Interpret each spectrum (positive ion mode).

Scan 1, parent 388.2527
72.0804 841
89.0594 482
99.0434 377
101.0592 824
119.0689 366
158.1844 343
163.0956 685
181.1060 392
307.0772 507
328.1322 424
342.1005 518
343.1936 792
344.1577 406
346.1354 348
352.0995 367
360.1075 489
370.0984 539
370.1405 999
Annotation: Best ion formula, uncertain: C16H38NO9+. It comes off at 2.1 min.

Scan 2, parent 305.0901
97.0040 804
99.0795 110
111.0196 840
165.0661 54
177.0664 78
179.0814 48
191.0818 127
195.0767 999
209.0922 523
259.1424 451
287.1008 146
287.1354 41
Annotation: Best ion formula, uncertain: C9H23O7P2+. It comes off at 2.3 min.
Peak assignments: 209.0922: C8H18O4P+ (CH5O3P lost); 195.0767: C7H16O4P+; 191.0818: C8H16O3P+; 179.0814: C7H16O3P+; 177.0664: C7H14O3P+; 165.0661: C6H14O3P+; 111.0196: C2H8O3P+; 99.0795: C6H11O+; 97.0040: CH6O3P+

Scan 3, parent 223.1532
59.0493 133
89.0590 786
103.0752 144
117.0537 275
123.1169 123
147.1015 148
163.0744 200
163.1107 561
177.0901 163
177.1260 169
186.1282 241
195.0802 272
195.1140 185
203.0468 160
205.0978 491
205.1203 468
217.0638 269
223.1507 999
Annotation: The ion is C10H23O5+. This scan alone may not settle the call. It comes off at 2.9 min.

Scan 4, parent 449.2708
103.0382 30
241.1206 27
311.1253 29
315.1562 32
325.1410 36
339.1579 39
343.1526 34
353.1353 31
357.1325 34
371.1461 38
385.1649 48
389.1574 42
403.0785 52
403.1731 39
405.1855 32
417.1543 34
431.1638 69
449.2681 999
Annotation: The ion is C20H42NaO9+. This ion alone may not settle the call. It comes off at 5.4 min.

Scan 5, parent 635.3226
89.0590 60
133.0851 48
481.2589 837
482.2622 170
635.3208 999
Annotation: Small ions: 133.0851 C6H13O3+, 89.0590 C4H9O2+. It comes off at 5.8 min.

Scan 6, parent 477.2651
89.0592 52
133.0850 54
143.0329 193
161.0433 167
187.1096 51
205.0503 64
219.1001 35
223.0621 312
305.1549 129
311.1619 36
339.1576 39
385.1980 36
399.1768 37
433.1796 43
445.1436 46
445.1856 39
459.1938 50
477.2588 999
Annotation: Small ions: 161.0433 C6H9O5+, 143.0329 C6H7O4+, 133.0850 C6H13O3+, 89.0592 C4H9O2+. Possible markers: 133.0850 (polyethylene glycol unit), 89.0592 (polyethylene glycol unit). It comes off at 6.2 min.

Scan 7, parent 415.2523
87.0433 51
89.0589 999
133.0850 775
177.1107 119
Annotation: Tentatively Nonaethylene glycol, OCCOCCOCCOCCOCCOCCOCCOCCOCCO (C18H38O10, [M+H]+). It comes off at 6.2 min.
Structure candidates for C18H38O10 [M+H]+, most likely first: 0.57 Nonaethylene glycol, OCCOCCOCCOCCOCCOCCOCCOCCOCCO; 0.43 not listed
Peak assignments: 177.1107: C8H17O4+; 133.0850: C6H13O3+; 89.0589: C4H9O2+; 87.0433: C4H7O2+

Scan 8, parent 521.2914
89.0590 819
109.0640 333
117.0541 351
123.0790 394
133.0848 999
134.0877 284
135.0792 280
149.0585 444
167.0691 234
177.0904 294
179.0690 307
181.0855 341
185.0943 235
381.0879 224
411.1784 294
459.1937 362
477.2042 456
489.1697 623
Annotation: Likely formula C23H46O11 ([M+Na]+, ion C23H46NaO11+). This ion alone may not settle the call. It comes off at 6.2 min.
Peak assignments: 185.0943: C13H13O+; 181.0855: C10H13O3+; 179.0690: C10H11O3+; 177.0904: C11H13O2+; 167.0691: C9H11O3+; 149.0585: C9H9O2+; 135.0792: C9H11O+; 133.0848: C6H13O3+; 123.0790: C8H11O+; 117.0541: C5H9O3+; 109.0640: C7H9O+; 89.0590: C4H9O2+

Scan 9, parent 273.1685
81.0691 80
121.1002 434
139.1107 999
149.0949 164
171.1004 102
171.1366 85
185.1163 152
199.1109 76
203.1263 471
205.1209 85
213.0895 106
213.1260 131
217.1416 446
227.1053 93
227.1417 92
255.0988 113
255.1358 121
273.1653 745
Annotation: Formula candidates: C14H25O5+ 0.71. The first would be C14H24O5 as [M+H]+. If C14H25O5+: assigned ions: 217.1416 C11H21O4+, 205.1209 C13H17O2+, 203.1263 C10H19O4+, 185.1163 C10H17O3+, 171.1366 C10H19O2+, 171.1004 C9H15O3+, 149.0949 C10H13O+, 139.1107 C9H15O+, 121.1002 C9H13+, 81.0691 C6H9+. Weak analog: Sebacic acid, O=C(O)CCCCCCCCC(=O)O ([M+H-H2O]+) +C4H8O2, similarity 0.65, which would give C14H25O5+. It comes off at 6.4 min.

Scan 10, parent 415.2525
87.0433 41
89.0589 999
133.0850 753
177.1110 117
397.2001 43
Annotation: Tentatively Nonaethylene glycol, OCCOCCOCCOCCOCCOCCOCCOCCOCCO (C18H38O10, [M+H]+). Class: Organooxygen compounds. It comes off at 6.6 min.
Structure candidates for C18H38O10 [M+H]+, most likely first: 0.57 Nonaethylene glycol, OCCOCCOCCOCCOCCOCCOCCOCCOCCO; 0.43 not listed
Peak assignments: 177.1110: C8H17O4+; 133.0850: C6H13O3+; 89.0589: C4H9O2+; 87.0433: C4H7O2+

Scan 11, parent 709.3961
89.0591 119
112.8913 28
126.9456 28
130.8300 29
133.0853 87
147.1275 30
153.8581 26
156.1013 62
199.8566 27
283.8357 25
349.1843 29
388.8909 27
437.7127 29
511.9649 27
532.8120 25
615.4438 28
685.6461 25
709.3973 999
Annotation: Small ions: 156.1013 C8H14NO2+, 133.0853 C6H13O3+, 89.0591 C4H9O2+. Possible markers: 133.0853 (polyethylene glycol unit), 89.0591 (polyethylene glycol unit). It comes off at 6.6 min.

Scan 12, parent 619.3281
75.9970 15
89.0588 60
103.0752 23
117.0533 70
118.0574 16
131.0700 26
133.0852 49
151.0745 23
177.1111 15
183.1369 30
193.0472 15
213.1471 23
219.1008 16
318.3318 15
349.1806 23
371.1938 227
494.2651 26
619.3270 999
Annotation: Small ions: 151.0745 C9H11O2+, 133.0852 C6H13O3+, 117.0533 C5H9O3+, 89.0588 C4H9O2+. Possible markers: 133.0852 (polyethylene glycol unit), 89.0588 (polyethylene glycol unit). It comes off at 6.7 min.

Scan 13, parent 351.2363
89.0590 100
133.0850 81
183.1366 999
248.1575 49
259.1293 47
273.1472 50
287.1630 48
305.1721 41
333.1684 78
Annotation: Likely formula C17H34O7 ([M+H]+, ion C17H35O7+). This ion alone may not settle the call. It comes off at 6.8 min.
Peak assignments: 183.1366: C11H19O2+; 133.0850: C6H13O3+; 89.0590: C4H9O2+

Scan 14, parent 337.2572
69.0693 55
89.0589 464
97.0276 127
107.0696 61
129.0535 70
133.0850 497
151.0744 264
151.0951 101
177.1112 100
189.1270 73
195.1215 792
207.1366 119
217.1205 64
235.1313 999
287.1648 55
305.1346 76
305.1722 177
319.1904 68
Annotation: Likely formula C17H36O6 ([M+H]+, ion C17H37O6+). It comes off at 6.8 min.
Peak assignments: 195.1215: C8H19O5+; 177.1112: C8H17O4+; 151.0951: C6H15O4+; 151.0744: C9H11O2+; 133.0850: C6H13O3+; 129.0535: C6H9O3+; 107.0696: C4H11O3+; 97.0276: C5H5O2+; 89.0589: C4H9O2+; 69.0693: C5H9+

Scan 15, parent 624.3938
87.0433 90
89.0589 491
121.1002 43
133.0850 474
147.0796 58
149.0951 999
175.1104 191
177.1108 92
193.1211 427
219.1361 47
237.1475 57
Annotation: Formula candidates: C30H58NO12+ 0.66. If C30H58NO12+: main product ions: 237.1475 C14H21O3+, 219.1361 C14H19O2+, 193.1211 C12H17O2+, 177.1108 C8H17O4+, 175.1104 C12H15O+, 149.0951 C10H13O+, 147.0796 C10H11O+, 133.0850 C6H13O3+, 121.1002 C9H13+, 89.0589 C4H9O2+, 87.0433 C4H7O2+. It comes off at 7.5 min.

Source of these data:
Source given for the study: environmental samples
Instrument: LTQ Orbitrap Elite
Study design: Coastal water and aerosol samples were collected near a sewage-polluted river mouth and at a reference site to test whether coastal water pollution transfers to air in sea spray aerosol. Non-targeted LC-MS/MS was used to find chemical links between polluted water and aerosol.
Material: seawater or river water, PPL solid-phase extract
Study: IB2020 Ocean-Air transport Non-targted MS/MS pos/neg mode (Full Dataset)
